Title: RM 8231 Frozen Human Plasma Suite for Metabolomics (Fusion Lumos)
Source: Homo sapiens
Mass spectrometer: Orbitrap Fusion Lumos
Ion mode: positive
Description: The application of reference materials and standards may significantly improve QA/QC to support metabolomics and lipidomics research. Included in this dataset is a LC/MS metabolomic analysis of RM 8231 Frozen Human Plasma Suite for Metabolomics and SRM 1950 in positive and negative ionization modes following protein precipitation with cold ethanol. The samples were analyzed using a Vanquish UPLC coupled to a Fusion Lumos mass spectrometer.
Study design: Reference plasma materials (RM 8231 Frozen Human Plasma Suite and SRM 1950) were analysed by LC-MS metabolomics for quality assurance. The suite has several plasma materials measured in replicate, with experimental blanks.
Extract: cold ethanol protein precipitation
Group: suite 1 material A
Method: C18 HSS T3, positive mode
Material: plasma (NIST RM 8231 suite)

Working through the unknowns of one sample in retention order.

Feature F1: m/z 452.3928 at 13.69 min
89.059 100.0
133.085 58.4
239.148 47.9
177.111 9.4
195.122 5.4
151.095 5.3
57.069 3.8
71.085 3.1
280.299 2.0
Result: Likely CCCCCCCCCCCCCCOCCOCCOCCOCCOCCO or a close isomer (C24H50O6, [M+NH4]+). Class: Organooxygen compounds. Confidence 0.75.
Fragment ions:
151.095: C6H15O4+
195.122: C8H19O5+
239.148: C10H23O6+
Structure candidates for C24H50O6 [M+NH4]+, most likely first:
0.75 CCCCCCCCCCCCCCOCCOCCOCCOCCOCCO
0.25 something else

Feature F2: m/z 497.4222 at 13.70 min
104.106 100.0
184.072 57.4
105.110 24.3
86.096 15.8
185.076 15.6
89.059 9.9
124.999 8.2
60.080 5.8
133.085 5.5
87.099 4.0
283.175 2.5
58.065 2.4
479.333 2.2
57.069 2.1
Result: By mass alone: 133.085 C6H13O3+, 104.106 C5H14NO+, 89.059 C4H9O2+, 86.096 C5H12N+, 60.080 C3H10N+. Commonly read as 104.106 (choline), though other structures fit. No confident formula. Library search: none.

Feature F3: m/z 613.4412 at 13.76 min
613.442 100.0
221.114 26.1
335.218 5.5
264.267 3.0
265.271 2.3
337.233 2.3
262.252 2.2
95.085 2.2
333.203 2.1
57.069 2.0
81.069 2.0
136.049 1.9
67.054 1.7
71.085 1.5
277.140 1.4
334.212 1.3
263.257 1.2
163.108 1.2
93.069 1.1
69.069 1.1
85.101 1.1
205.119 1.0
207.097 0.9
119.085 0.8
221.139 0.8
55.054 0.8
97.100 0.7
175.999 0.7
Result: By mass alone: 95.085 C7H11+, 81.069 C6H9+, 71.085 C5H11+, 67.054 C5H7+, 57.069 C4H9+. Candidate ion formulas, none certain: C36H62NaO6+ 0.09. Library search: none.
